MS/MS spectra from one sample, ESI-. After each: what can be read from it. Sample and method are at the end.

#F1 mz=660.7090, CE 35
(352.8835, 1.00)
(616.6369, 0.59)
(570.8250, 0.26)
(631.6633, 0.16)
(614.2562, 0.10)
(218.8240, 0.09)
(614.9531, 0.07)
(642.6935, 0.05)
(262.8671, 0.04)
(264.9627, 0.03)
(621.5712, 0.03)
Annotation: Likely inorganic or metal-containing ion. Estimated probability 0.65. Elutes at 444 s.

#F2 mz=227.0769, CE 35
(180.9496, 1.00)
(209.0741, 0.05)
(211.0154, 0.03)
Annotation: Tentative composition C7H15O8-. Another ion of the same compound would help confirm this. Much of the strong signal is not assigned to this ion. Elutes at 460 s.

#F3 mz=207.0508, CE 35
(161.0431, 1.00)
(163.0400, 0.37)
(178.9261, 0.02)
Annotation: Tentative composition C7H11O7-. The spectrum may be mixed. Elutes at 453 s.

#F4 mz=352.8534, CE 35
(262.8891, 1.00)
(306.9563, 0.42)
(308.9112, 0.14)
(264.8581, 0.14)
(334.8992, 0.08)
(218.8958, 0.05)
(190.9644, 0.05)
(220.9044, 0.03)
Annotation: Likely inorganic or metal-containing ion. Estimated probability 0.65. Elutes at 501 s.

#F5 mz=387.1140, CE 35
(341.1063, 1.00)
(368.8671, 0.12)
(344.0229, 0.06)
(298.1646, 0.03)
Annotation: Formula candidates: C17H25O6P2- 0.09. Elutes at 470 s.

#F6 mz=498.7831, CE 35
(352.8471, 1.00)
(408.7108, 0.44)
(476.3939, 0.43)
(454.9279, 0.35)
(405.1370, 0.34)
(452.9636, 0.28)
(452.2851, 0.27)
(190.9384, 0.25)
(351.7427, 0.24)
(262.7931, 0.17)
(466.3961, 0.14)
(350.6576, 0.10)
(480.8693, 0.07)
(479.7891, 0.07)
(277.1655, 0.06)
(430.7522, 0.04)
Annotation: Likely inorganic or metal-containing ion. Estimated probability 0.65. Elutes at 448 s.

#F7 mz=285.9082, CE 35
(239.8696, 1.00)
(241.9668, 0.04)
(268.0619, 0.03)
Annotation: Likely inorganic or metal-containing ion. Estimated probability 0.65. Elutes at 507 s.

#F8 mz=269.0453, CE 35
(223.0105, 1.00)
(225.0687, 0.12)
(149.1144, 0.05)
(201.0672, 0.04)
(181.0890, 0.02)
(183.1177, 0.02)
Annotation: Tentative composition C15H9O5-. This scan alone may not settle the call. Much of the strong signal is not assigned to this ion. The spectrum may be mixed. Elutes at 501 s.

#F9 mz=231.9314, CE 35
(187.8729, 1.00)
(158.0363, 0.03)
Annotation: Likely inorganic or metal-containing ion. Estimated probability 0.65. Elutes at 444 s.

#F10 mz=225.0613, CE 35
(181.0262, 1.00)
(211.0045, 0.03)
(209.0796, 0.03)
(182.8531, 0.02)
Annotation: Tentative composition C7H13O8-. This scan alone may not settle the call. Much of the strong signal is not assigned to this ion. The spectrum may be mixed. Elutes at 457 s.

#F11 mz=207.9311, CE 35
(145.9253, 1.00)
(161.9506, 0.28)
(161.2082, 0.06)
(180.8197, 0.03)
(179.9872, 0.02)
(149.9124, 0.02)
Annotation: Likely inorganic or metal-containing ion. Estimated probability 0.65. Elutes at 464 s.

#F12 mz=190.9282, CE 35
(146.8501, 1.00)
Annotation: Likely inorganic or metal-containing ion. Estimated probability 0.65. Elutes at 457 s.

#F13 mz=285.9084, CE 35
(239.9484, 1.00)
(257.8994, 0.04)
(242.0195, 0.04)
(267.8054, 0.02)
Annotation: Likely inorganic or metal-containing ion. Estimated probability 0.65. Elutes at 436 s.

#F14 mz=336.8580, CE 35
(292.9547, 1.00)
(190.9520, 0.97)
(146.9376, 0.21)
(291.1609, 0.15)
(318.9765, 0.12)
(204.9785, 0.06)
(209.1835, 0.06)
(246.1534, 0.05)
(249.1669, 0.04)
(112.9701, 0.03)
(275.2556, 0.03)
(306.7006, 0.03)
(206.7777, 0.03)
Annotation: Likely inorganic or metal-containing ion. Estimated probability 0.65. Elutes at 450 s.

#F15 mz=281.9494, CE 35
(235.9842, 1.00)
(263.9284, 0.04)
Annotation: Likely inorganic or metal-containing ion. Estimated probability 0.65. Elutes at 431 s.

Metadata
Listed for the study as a whole: Petroselinum crispum, blank sample
Mass spectrometer: LTQ-FT (Thermo Fisher Scientific)
Run details: cultivar: Paramount; tissue: shoot; treatment: cultivation shelf grown; organism: Petroselinum crispum
Project: LC-MS analysis of parsley
